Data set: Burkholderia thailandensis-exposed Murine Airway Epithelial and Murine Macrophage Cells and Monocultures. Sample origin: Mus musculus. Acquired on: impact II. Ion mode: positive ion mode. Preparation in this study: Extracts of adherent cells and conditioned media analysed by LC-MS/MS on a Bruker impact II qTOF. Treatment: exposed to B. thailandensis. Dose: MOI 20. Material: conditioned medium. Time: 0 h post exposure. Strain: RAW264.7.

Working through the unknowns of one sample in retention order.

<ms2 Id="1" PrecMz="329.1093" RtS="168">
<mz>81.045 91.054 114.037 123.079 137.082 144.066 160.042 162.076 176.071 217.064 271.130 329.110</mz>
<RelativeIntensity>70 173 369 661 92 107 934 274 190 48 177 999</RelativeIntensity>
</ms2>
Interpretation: Low-mass fragments fit 162.076 C6H12NO4+, 144.066 C6H10NO3+, 91.054 C7H7+, 81.045 C4H5N2+.

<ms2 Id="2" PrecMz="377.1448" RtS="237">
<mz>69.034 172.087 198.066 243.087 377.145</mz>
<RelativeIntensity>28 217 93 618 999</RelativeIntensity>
<ion>"C4H5O+" "C10H10N3+" "C11H8N3O+" "C12H11N4O2+" "precursor"</ion>
</ms2>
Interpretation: Tentatively Riboflavin, Cc1cc2nc3c(=O)[nH]c(=O)nc-3n(CC(O)C(O)C(O)CO)c2cc1C (C17H20N4O6, [M+H]+). Likely class: Pteridines and derivatives.
Ranked candidates for C17H20N4O6 [M+H]+: Riboflavin, Cc1cc2nc3c(=O)[nH]c(=O)nc-3n(CC(O)C(O)C(O)CO)c2cc1C: 0.64; Cc1ccc2c(nc3c(=O)[nH]c(=O)nc-3n2CC(O)C(O)C(O)CO)c1C: 0.06; Cc1cc2nc3[nH]c(=O)n(CC(O)C(O)C(O)CO)c(=O)c3nc2cc1C: 0.05; Cc1ccc2nc3c(=O)[nH]c(=O)nc-3n(CC(O)C(O)C(O)CO)c2c1C: 0.03; not listed: 0.22

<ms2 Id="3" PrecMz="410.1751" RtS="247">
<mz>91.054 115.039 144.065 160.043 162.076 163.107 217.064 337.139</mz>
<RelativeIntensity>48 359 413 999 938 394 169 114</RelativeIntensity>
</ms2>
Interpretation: Reads as magnesium adduct ion (MgC17H31O8Na+).

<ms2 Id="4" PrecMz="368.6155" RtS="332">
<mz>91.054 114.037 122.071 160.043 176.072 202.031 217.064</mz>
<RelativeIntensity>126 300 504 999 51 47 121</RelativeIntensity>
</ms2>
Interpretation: Low-mass fragments fit 122.071 C6H8N3+, 91.054 C7H7+.

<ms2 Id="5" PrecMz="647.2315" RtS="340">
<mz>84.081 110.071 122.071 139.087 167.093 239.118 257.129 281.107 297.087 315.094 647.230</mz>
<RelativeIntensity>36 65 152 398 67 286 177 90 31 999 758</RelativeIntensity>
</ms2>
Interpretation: Low-mass fragments fit 122.071 C6H8N3+, 110.071 C5H8N3+.

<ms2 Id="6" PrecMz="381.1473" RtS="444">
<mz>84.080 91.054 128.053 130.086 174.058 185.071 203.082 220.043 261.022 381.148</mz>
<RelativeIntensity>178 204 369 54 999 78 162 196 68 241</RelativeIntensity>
<ion>"C5H10N+" "C7H7+" "C6H10NS+" "C6H12NO2+" "C7H12NO2S+" "C11H9N2O+" "C11H11N2O2+" "C11H10NO2S+" "" "precursor"</ion>
</ms2>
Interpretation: Ion C18H25N2O5S+, likely [M+H]+ of C18H24N2O5S; structure open.
Ranked candidates for C18H24N2O5S [M+H]+: CC1CN(CC(=O)O)C(=O)C(NC(CCc2ccccc2)C(=O)O)CS1: 0.22; CC1CSCC(NC(CCc2ccccc2)C(=O)O)C(=O)N1CC(=O)O: 0.10; CC(C(=O)O)N1CCSCC(NC(CCc2ccccc2)C(=O)O)C1=O: 0.08; COC(=O)C(NC(=O)Cc1ccccc1)C1NC(C(=O)OC)C(C)(C)S1: 0.04; O=C(O)CCN1CCSCC(NC(CCc2ccccc2)C(=O)O)C1=O: 0.04; not listed: 0.52

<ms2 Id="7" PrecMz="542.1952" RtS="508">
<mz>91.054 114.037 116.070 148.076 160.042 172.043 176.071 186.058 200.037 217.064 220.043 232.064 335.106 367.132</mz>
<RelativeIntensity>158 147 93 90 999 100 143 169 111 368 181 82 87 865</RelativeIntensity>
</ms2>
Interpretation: Low-mass fragments fit 116.070 C5H10NO2+, 91.054 C7H7+. Candidate ion formulas, none certain: C27H32N3O7S+, score 0.44.

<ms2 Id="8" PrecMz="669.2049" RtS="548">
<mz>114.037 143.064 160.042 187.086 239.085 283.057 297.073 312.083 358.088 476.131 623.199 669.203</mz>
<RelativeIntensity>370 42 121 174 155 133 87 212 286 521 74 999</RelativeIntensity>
<ion>"C5H8NS+" "C6H11N2S+" "C6H10NO2S+" "C11H11N2O+" "" "" "" "" "" "" "C31H35N4O6S2+" "precursor"</ion>
</ms2>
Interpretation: Best ion formula, uncertain: C32H37N4O8S2+.
Ranked candidates for C32H36N4O8S2 [M+H]+: CC1(C)SC2C(NC(=O)Cc3ccccc3)C(=O)N2C1C(=O)N1C(C(NC(=O)Cc2ccccc2)C(=O)O)SC(C)(C)C1C(=O)O: 0.20; not listed: 0.80

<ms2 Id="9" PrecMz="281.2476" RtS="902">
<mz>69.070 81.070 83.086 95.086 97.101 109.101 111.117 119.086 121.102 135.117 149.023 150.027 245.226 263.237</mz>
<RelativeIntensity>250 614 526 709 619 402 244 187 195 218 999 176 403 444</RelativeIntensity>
<ion>"C5H9+" "C6H9+" "C6H11+" "C7H11+" "C7H13+" "C8H13+" "C8H15+" "C9H11+" "C9H13+" "C10H15+" "" "" "C18H29+" "C18H31O+"</ion>
</ms2>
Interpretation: The ion is C18H33O2+. Likely class: Fatty Acyls.

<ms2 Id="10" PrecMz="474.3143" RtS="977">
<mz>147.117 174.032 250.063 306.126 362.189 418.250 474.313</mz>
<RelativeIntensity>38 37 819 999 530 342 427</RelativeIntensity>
<ion>"" "" "C12H13NO3P+" "C16H21NO3P+" "C20H29NO3P+" "C24H37NO3P+" "precursor"</ion>
</ms2>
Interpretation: Best ion formula, uncertain: C28H45NO3P+. Likely class: Benzene and substituted derivatives.
Ranked candidates for C28H44NO3P [M+H]+: CC(C)(C)c1ccc(OP(N)(=O)Oc2ccc(C(C)(C)C)cc2C(C)(C)C)c(C(C)(C)C)c1 (in silico): 0.18; not listed: 0.82

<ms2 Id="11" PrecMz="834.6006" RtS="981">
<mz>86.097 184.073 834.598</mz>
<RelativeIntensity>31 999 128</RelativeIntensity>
<ion>"" "C5H15NO4P+" "precursor"</ion>
</ms2>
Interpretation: Probably PC 40:6, C48H84NO8P, as [M+H]+.

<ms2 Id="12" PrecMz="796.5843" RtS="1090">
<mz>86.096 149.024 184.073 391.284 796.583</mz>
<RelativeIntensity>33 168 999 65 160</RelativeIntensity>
<ion>"" "C8H5O3+" "C5H15NO4P+" "C24H39O4+" "precursor"</ion>
</ms2>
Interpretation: Ion C45H83NO8P+, likely [M+H]+ of C45H82NO8P; structure open. Likely class: Glycerophospholipids.

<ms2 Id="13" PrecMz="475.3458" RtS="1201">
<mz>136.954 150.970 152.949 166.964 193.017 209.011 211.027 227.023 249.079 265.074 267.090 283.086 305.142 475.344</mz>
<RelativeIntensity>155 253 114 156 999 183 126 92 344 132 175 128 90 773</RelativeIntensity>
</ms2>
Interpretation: Candidate ion formulas, none certain: C26H51O5S+, score 0.12.
